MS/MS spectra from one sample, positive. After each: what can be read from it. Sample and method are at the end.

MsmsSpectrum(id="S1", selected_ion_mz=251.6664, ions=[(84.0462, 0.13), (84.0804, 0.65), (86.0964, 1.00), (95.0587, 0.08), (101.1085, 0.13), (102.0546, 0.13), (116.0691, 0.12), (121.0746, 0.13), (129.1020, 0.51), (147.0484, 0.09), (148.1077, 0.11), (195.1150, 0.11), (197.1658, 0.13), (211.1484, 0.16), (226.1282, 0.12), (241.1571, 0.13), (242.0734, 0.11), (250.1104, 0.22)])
Unassigned. RT 116 s.

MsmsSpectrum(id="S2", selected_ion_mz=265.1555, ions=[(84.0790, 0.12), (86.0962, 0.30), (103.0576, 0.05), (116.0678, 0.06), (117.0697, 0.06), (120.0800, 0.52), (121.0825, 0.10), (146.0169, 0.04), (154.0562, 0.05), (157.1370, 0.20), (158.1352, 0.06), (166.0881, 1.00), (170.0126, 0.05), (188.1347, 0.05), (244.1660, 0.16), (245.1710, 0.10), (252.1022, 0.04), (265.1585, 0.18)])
Tentative composition C14H21N2O3+. Much of the strong signal is not assigned to this ion. RT 114 s.

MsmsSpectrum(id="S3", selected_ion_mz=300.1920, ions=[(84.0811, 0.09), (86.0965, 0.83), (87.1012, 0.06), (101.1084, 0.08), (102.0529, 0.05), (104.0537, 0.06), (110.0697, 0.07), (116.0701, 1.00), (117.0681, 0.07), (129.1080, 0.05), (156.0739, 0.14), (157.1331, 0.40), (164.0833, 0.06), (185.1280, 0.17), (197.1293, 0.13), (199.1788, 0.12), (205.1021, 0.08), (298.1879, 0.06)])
C14H26N3O4+; most likely C14H25N3O4 as [M+H]+. No structure assigned. Likely class: Carboxylic acids and derivatives. RT 107 s.
Annotated peaks: 185.1280 C9H17N2O2+; 157.1331 C8H17N2O+; 116.0701 C5H10NO2+; 86.0965 C5H12N+; 84.0811 C5H10N+
Chance of each structure for C14H25N3O4 [M+H]+: Leu-Ala-Pro, CC(C)CC(N)C(=O)NC(C)C(=O)N1CCCC1C(=O)O: 19%; Ala-Ile-Pro, CCC(C)C(NC(=O)C(C)N)C(=O)N1CCCC1C(=O)O: 16%; Ile-Ala-Pro, CCC(C)C(N)C(=O)NC(C)C(=O)N1CCCC1C(=O)O: 10%; Ala-Leu-Pro, CC(C)CC(NC(=O)C(C)N)C(=O)N1CCCC1C(=O)O: 9%; other: 46%

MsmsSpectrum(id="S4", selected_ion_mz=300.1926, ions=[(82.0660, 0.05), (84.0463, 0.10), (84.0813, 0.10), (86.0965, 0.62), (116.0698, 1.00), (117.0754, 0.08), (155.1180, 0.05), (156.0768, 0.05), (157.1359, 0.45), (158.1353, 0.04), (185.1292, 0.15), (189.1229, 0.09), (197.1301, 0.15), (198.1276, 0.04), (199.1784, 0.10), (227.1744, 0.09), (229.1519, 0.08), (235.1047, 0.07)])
C14H26N3O4+; most likely C14H25N3O4 as [M+H]+. No structure assigned. This scan alone may not settle the call. RT 107 s.
Annotated peaks: 227.1744 C12H23N2O2+; 189.1229 C8H17N2O3+; 156.0768 C6H10N3O2+; 155.1180 C8H15N2O+; 116.0698 C5H10NO2+; 86.0965 C5H12N+; 84.0813 C5H10N+
Chance of each structure for C14H25N3O4 [M+H]+: Leu-Ala-Pro, CC(C)CC(N)C(=O)NC(C)C(=O)N1CCCC1C(=O)O: 17%; Ala-Ile-Pro, CCC(C)C(NC(=O)C(C)N)C(=O)N1CCCC1C(=O)O: 14%; Ile-Ala-Pro, CCC(C)C(N)C(=O)NC(C)C(=O)N1CCCC1C(=O)O: 9%; Ala-Leu-Pro, CC(C)CC(NC(=O)C(C)N)C(=O)N1CCCC1C(=O)O: 8%; other: 52%

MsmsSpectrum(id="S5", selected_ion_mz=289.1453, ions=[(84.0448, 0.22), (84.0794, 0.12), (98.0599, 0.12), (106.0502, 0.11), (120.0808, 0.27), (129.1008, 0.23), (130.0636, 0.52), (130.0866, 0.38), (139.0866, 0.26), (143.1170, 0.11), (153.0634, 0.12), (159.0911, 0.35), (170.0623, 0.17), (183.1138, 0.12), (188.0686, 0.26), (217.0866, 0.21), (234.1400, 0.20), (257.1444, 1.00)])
Low-mass fragments fit 159.0911 C10H11N2+, 120.0808 C8H10N+, 84.0448 C4H6NO+. RT 111 s.

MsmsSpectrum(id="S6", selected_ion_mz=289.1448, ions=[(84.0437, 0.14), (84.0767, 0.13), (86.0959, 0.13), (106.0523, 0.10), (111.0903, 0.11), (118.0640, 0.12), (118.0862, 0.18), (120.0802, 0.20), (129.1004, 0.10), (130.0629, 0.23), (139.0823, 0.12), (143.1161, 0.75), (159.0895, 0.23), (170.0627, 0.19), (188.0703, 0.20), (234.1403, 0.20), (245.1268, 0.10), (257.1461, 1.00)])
Low-mass fragments fit 120.0802 C8H10N+, 86.0959 C5H12N+, 84.0437 C4H6NO+. RT 113 s.

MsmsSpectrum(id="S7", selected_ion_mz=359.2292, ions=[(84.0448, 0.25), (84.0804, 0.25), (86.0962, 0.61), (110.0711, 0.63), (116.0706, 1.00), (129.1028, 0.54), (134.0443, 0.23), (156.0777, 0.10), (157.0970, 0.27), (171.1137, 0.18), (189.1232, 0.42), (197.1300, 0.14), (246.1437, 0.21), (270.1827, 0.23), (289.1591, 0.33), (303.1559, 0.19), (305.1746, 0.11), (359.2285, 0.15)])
C16H31N4O5+; most likely C16H30N4O5 as [M+H]+. No structure assigned. Likely class: Polypeptides. This scan alone may not settle the call. RT 110 s.
Annotated peaks: 359.2285 C16H31N4O5+ (precursor); 246.1437 C10H20N3O4+; 189.1232 C8H17N2O3+; 157.0970 C7H13N2O2+; 134.0443 C4H8NO4+; 129.1028 C6H13N2O+; 116.0706 C5H10NO2+; 110.0711 C5H8N3+; 86.0962 C5H12N+; 84.0804 C5H10N+; 84.0448 C4H6NO+

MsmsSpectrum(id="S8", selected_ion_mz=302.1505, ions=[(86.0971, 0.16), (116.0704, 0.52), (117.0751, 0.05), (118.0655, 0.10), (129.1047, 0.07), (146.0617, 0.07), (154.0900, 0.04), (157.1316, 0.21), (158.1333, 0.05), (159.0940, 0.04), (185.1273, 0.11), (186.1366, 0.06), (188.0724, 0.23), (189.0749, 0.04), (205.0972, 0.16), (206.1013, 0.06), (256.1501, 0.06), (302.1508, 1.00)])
[M+H]+ of C16H19N3O3; probably prolyltryptophan, O=C(O)C(Cc1c[nH]c2ccccc12)NC(=O)C1CCCN1 or a near isomer. Likely class: Carboxylic acids and derivatives. This scan alone may not settle the call. RT 116 s.
Annotated peaks: 302.1508 C16H20N3O3+ (precursor); 205.0972 C11H13N2O2+; 118.0655 C8H8N+; 116.0704 C5H10NO2+; 86.0971 C5H12N+
Chance of each structure for C16H19N3O3 [M+H]+: prolyltryptophan, O=C(O)C(Cc1c[nH]c2ccccc12)NC(=O)C1CCCN1: 74%; other: 26%

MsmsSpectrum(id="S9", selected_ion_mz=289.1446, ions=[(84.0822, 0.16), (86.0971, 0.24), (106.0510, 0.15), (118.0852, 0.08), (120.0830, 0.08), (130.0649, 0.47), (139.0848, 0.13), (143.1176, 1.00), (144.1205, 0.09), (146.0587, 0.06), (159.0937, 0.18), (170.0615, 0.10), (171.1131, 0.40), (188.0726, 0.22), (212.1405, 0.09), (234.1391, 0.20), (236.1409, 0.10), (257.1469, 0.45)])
Low-mass fragments fit 130.0649 C9H8N+. RT 114 s.

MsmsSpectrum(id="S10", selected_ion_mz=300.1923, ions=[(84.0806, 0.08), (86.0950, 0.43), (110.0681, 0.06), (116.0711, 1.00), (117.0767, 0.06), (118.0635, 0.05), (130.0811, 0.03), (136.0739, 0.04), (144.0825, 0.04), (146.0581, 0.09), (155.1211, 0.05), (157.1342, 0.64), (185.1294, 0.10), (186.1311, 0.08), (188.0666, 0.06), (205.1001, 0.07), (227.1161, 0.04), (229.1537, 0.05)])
C14H26N3O4+; most likely C14H25N3O4 as [M+H]+. No structure assigned. This scan alone may not settle the call. RT 115 s.
Annotated peaks: 229.1537 C11H21N2O3+; 188.0666 C6H10N3O4+; 157.1342 C8H17N2O+; 116.0711 C5H10NO2+; 84.0806 C5H10N+
Chance of each structure for C14H25N3O4 [M+H]+: Leu-Ala-Pro, CC(C)CC(N)C(=O)NC(C)C(=O)N1CCCC1C(=O)O: 12%; Ala-Leu-Pro, CC(C)CC(NC(=O)C(C)N)C(=O)N1CCCC1C(=O)O: 9%; Ala-Ile-Pro, CCC(C)C(NC(=O)C(C)N)C(=O)N1CCCC1C(=O)O: 9%; Ile-Ala-Pro, CCC(C)C(N)C(=O)NC(C)C(=O)N1CCCC1C(=O)O: 8%; other: 62%

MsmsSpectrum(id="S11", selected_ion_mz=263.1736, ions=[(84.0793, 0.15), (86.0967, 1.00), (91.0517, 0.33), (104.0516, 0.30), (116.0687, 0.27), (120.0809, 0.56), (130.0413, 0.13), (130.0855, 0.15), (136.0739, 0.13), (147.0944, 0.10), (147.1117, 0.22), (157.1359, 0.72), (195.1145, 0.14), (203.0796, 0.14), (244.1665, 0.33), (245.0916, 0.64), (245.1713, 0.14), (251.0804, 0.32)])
Low-mass fragments fit 120.0809 C8H10N+, 86.0967 C5H12N+. RT 109 s.

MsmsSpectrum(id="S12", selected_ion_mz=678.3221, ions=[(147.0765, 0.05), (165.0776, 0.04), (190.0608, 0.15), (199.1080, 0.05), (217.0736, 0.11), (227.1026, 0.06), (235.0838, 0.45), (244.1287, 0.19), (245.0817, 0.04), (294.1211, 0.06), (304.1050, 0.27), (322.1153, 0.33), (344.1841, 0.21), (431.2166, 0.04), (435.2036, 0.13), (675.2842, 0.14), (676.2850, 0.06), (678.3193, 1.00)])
Tentative composition C29H44N9O10+. This scan alone may not settle the call. RT 107 s.
Annotated peaks: 678.3193 C29H44N9O10+ (precursor); 431.2166 C23H31N2O6+; 344.1841 C20H26NO4+; 304.1050 C14H10N9+; 294.1211 C13H12N9+; 245.0817 C15H9N4+; 244.1287 C10H18N3O4+; 217.0736 C12H11NO3+•; 199.1080 C9H15N2O3+; 190.0608 C9H8N3O2+; 165.0776 C7H9N4O+; 147.0765 C5H11N2O3+

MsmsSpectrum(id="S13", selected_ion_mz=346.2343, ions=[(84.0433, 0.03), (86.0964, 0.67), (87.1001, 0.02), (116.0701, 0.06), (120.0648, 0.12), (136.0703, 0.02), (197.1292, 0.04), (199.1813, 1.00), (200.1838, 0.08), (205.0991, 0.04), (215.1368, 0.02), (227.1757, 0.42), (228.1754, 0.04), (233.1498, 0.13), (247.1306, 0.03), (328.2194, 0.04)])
C16H32N3O5+; most likely C16H31N3O5 as [M+H]+. No structure assigned. This scan alone may not settle the call. RT 110 s.
Annotated peaks: 233.1498 C10H21N2O4+; 227.1757 C12H23N2O2+; 120.0648 C4H10NO3+; 116.0701 C5H10NO2+; 86.0964 C5H12N+
Chance of each structure for C16H31N3O5 [M+H]+: Ile-Ile-Thr, CCC(C)C(N)C(=O)NC(C(=O)NC(C(=O)O)C(C)O)C(C)CC: 6%; CCC(C)C(N)C(=O)NC(C(=O)NC(CCO)C(=O)O)C(C)CC (in silico): 4%; Leu-Leu-Thr, CC(C)CC(N)C(=O)NC(CC(C)C)C(=O)NC(C(=O)O)C(C)O: 3%; Leu-Ile-Thr, CCC(C)C(NC(=O)C(N)CC(C)C)C(=O)NC(C(=O)O)C(C)O: 3%; other: 84%

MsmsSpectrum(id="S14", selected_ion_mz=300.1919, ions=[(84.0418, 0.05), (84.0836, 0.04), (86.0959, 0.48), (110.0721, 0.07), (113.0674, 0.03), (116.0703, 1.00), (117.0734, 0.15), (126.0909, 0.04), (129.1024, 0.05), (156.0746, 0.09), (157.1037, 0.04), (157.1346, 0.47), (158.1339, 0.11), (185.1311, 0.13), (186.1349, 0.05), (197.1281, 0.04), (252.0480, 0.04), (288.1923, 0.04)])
C14H26N3O4+; most likely C14H25N3O4 as [M+H]+. No structure assigned. This scan alone may not settle the call. RT 109 s.
Annotated peaks: 129.1024 C6H13N2O+; 116.0703 C5H10NO2+; 86.0959 C5H12N+
Chance of each structure for C14H25N3O4 [M+H]+: Leu-Ala-Pro, CC(C)CC(N)C(=O)NC(C)C(=O)N1CCCC1C(=O)O: 17%; Ala-Ile-Pro, CCC(C)C(NC(=O)C(C)N)C(=O)N1CCCC1C(=O)O: 14%; Ile-Ala-Pro, CCC(C)C(N)C(=O)NC(C)C(=O)N1CCCC1C(=O)O: 9%; Ala-Leu-Pro, CC(C)CC(NC(=O)C(C)N)C(=O)N1CCCC1C(=O)O: 8%; other: 52%

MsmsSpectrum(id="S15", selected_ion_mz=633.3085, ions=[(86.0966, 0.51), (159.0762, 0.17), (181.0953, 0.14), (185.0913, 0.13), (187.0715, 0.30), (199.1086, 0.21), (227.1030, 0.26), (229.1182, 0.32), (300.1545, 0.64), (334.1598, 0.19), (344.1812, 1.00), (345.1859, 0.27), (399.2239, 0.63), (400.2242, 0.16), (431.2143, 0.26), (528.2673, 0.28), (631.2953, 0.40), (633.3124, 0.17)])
Tentative composition C26H45N6O12+. RT 108 s.
Annotated peaks: 633.3124 C26H45N6O12+ (precursor); 399.2239 C18H31N4O6+; 344.1812 C15H26N3O6+; 300.1545 C13H22N3O5+; 185.0913 C8H13N2O3+; 181.0953 C7H11N5O+•; 159.0762 C6H11N2O3+; 86.0966 C5H12N+

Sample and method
Organism: Escherichia coli
Mass spectrometer: maXis 4G
Preparation in this study: Direct injection of untreated culture supernatant (no SPE) on a maXis 4G QTOF mass spectrometer.
Study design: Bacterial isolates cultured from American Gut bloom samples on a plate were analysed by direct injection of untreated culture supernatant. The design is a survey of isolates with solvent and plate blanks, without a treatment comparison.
Setting: American Gut bloom isolates
Extract: untreated, no SPE
Method: direct injection, maXis 4G
Material: culture supernatant
Study: AMG Bloom Attack untreated supernatant
MassIVE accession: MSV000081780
